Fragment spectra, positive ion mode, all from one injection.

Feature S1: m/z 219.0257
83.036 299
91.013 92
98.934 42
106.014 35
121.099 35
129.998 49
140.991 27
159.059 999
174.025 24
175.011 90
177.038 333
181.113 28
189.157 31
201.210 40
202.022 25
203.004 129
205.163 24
Likely inorganic or metal-containing ion. This scan alone may not settle the call. Estimated probability 0.77. Retention time: 1.9 min.

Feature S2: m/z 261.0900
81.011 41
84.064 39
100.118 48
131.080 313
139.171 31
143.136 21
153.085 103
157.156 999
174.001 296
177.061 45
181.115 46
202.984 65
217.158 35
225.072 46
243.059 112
Ion formula probably C8H18N2NaO4S+. This scan alone may not settle the call. Some main peaks are unassigned, so the spectrum may be mixed. Retention time: 1.9 min.

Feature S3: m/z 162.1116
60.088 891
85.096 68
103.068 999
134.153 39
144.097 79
Ion formula probably C7H16NO3+. This scan alone may not settle the call. Some main peaks are unassigned, so the spectrum may be mixed. Retention time: 2.0 min.

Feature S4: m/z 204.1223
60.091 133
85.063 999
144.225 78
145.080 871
Ion formula probably C9H18NO4+. This scan alone may not settle the call. Some main peaks are unassigned, so the spectrum may be mixed. Retention time: 2.0 min.

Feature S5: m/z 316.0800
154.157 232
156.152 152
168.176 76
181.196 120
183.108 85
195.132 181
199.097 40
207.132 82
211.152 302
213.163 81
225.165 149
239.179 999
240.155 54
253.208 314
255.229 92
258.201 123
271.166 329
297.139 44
Ion formula probably C10H16N2NaO8+. The selected precursor is its M+1 isotope peak. Retention time: 2.3 min.

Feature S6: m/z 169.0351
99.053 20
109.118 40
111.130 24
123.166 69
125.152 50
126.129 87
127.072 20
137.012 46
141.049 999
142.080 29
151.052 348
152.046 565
The ion is C5H5N4O3+. This scan alone may not settle the call. Some main peaks are unassigned, so the spectrum may be mixed. Retention time: 3.1 min.

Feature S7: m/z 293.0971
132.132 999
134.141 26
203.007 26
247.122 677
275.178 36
Ion formula probably C10H17N2O8+. This ion alone may not settle the call. Some main peaks are unassigned, so the spectrum may be mixed. Retention time: 3.6 min.

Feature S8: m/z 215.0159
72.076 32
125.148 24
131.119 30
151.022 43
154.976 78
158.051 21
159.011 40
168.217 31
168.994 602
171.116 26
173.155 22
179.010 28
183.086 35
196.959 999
The ion is C6H8NaO7+. This scan alone may not settle the call. Some main peaks are unassigned, so the spectrum may be mixed. Retention time: 3.7 min.

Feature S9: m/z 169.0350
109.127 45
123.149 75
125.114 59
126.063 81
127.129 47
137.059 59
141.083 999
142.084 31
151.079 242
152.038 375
The ion is C5H5N4O3+. This scan alone may not settle the call. Some main peaks are unassigned, so the spectrum may be mixed. Retention time: 3.7 min.

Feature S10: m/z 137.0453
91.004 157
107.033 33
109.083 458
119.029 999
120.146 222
Ion formula probably C4H9O5+. This scan alone may not settle the call. Some main peaks are unassigned, so the spectrum may be mixed. Retention time: 3.9 min.

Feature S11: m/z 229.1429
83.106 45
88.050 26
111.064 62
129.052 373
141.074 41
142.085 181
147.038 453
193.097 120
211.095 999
Ion formula probably C12H21O4+. This scan alone may not settle the call. Some main peaks are unassigned, so the spectrum may be mixed. Retention time: 4.2 min.

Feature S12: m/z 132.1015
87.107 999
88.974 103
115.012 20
Ion formula probably C6H14NO2+. Some main peaks are unassigned, so the spectrum may be mixed. Retention time: 4.5 min.

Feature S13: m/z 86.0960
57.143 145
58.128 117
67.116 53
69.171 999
Ion formula probably C5H12N+. This scan alone may not settle the call. Some main peaks are unassigned, so the spectrum may be mixed. Retention time: 4.6 min.

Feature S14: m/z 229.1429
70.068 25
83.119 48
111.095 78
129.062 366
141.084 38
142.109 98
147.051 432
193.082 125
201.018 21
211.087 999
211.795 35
Ion formula probably C12H21O4+. This scan alone may not settle the call. Some main peaks are unassigned, so the spectrum may be mixed. Retention time: 4.7 min.

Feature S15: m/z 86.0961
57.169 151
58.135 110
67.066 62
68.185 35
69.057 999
Ion formula probably C5H12N+. This scan alone may not settle the call. Retention time: 4.8 min.

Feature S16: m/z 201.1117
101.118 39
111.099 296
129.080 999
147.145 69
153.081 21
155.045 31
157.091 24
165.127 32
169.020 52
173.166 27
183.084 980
Ion formula probably C10H17O4+. This scan alone may not settle the call. Some main peaks are unassigned, so the spectrum may be mixed. Retention time: 4.9 min.

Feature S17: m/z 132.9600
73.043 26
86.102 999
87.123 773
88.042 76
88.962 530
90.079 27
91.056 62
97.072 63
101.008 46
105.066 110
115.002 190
Likely inorganic or metal-containing ion. This scan alone may not settle the call. Estimated probability 0.78. Retention time: 5.0 min.

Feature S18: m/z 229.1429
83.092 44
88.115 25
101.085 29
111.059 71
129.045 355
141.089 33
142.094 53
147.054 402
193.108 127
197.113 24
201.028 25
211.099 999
Ion formula probably C12H21O4+. This scan alone may not settle the call. Some main peaks are unassigned, so the spectrum may be mixed. Retention time: 5.5 min.

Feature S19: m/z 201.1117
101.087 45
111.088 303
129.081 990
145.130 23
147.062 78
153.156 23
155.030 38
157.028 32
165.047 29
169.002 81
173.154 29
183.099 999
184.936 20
Ion formula probably C10H17O4+. This scan alone may not settle the call. Some main peaks are unassigned, so the spectrum may be mixed. Retention time: 5.5 min.

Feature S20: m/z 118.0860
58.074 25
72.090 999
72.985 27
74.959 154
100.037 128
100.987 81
Ion formula probably C5H12NO2+. Some main peaks are unassigned, so the spectrum may be mixed. Retention time: 5.6 min.

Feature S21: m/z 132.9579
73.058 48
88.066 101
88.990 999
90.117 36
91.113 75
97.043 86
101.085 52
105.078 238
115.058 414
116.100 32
Likely inorganic or metal-containing ion. This scan alone may not settle the call. Estimated probability 0.69. Retention time: 6.1 min.

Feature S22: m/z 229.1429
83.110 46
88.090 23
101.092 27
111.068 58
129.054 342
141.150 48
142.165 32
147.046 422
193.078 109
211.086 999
Ion formula probably C12H21O4+. This scan alone may not settle the call. Some main peaks are unassigned, so the spectrum may be mixed. Retention time: 6.1 min.

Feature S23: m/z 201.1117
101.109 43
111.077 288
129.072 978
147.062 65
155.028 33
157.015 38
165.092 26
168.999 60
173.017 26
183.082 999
Ion formula probably C10H17O4+. This scan alone may not settle the call. Some main peaks are unassigned, so the spectrum may be mixed. Retention time: 6.1 min.

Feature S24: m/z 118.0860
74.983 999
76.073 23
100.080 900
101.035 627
Ion formula probably C5H12NO2+. Some main peaks are unassigned, so the spectrum may be mixed. Retention time: 6.4 min.

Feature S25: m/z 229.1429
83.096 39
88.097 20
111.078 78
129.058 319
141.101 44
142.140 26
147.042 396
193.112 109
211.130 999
Ion formula probably C12H21O4+. This scan alone may not settle the call. Retention time: 6.5 min.

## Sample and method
Organism or sample type: Homo sapiens
MS platform: LTQ Orbitrap Velos (Thermo Scientific)
This injection: material: maternal plasma
Title: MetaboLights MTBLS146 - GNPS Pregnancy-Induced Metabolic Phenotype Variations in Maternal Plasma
Keywords: Homo sapiens
